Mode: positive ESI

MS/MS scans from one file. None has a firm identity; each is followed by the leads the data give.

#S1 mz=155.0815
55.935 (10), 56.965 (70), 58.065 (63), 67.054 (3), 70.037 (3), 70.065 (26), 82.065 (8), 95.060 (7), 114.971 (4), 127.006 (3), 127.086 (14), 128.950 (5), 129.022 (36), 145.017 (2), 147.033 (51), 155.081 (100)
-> Ion C7H11N2O2+, likely [M+H]+ of C7H10N2O2; structure open.

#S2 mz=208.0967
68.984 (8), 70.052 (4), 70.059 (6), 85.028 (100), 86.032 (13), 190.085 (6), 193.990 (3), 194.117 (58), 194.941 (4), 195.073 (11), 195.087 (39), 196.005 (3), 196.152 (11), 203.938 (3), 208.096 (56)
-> Composition C11H14NO3+; not identified further.

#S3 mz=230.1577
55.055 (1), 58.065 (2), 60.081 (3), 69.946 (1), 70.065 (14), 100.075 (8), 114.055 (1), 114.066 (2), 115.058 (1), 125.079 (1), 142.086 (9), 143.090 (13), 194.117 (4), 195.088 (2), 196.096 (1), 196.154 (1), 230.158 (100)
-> By mass alone: 70.065 C4H8N+, 60.081 C3H10N+, 58.065 C3H8N+. Often a marker: 70.065 (proline immonium); isomers are possible. No confident formula. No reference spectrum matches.

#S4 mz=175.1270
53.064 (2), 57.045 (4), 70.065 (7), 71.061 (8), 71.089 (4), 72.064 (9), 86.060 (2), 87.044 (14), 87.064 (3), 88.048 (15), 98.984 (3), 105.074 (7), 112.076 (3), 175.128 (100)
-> By mass alone: 71.061 C3H7N2+, 70.065 C4H8N+, 57.045 C2H5N2+. Often a marker: 70.065 (proline immonium); isomers are possible. No confident formula. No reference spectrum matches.

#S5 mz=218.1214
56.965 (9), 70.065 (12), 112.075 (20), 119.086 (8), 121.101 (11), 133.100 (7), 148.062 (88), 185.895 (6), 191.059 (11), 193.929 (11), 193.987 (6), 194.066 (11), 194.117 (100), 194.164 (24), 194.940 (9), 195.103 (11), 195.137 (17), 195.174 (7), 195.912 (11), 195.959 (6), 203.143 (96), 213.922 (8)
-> By mass alone: 70.065 C4H8N+. No confident formula. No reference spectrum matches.

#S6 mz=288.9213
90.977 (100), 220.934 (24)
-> Likely inorganic or metal-containing ion. Confidence 0.65.

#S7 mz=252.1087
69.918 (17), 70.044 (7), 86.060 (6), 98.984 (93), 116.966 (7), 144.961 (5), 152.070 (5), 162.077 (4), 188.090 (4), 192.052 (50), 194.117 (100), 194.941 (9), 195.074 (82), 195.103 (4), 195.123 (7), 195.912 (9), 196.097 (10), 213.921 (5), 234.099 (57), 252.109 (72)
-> Tentative composition C10H14N5O3+.

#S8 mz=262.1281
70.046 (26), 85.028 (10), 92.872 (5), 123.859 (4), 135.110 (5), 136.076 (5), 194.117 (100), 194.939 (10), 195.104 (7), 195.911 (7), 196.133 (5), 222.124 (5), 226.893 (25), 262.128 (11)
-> By mass alone: 85.028 C4H5O2+. Ranked ion formulas (unconfirmed): C11H20NO6+ (score 0.24, explains 39%). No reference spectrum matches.

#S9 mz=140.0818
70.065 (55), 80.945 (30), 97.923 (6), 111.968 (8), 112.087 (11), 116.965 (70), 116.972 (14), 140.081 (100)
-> Ion C6H10N3O+, likely [M+H]+ of C6H9N3O; structure open.

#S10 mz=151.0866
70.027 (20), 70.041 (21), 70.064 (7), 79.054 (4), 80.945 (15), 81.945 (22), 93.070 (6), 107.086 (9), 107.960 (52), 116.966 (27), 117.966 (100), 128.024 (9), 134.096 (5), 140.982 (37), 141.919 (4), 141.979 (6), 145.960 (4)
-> By mass alone: 107.086 C8H11+, 93.070 C7H9+. No confident formula. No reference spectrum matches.

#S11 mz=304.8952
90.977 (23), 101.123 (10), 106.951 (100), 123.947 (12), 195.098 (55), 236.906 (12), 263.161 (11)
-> Likely inorganic or metal-containing ion. Confidence 0.65.

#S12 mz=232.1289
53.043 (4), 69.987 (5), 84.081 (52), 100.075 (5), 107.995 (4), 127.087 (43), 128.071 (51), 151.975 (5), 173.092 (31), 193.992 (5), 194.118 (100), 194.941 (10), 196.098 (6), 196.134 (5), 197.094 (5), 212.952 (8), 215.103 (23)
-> Tentative composition C9H18N3O4+. Confidence 0.88.
Assigned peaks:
  m/z 84.081 C5H10N+
  m/z 100.075 C5H10NO+
  m/z 127.087 C6H11N2O+
  m/z 128.071 C6H10NO2+
  m/z 173.092 C7H13N2O3+
  m/z 215.103 C9H15N2O4+

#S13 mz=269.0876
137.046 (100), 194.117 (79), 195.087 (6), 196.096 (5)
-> Ion C10H13N4O5+, likely [M+H]+ of C10H12N4O5; structure open. Confidence 0.70.
Ranked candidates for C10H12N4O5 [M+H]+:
  Inosine, O=c1nc[nH]c2c1ncn2C1OC(CO)C(O)C1O 0.33
  Allopurinol riboside, OCC1OC(n2ncc3c(O)ncnc32)C(O)C1O 0.09
  none of these 0.58
Assigned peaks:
  m/z 137.046 C5H5N4O+
  m/z 195.087 C8H11N4O2+

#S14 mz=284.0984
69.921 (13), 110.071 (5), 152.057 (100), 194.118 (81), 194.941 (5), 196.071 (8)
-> Tentative composition C10H14N5O5+. Confidence 0.69.
Ranked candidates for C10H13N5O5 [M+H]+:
  Guanosine, Nc1nc2c(ncn2C2OC(CO)C(O)C2O)c(=O)[nH]1 0.13
  Crotonoside, Nc1nc(O)nc2c1ncn2C1OC(CO)C(O)C1O 0.03
  none of these 0.84
Assigned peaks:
  m/z 110.071 C5H8N3+
  m/z 152.057 C5H6N5O+
  m/z 196.071 C8H10N3O3+

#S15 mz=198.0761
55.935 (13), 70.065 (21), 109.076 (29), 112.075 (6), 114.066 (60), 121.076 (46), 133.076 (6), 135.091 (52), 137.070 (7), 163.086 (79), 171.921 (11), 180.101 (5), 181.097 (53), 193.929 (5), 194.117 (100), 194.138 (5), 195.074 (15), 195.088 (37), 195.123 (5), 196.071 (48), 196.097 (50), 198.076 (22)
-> Tentative composition C9H12NO4+. This spectrum alone may not be enough to confirm it. Much of the strong signal is not assigned to this ion.
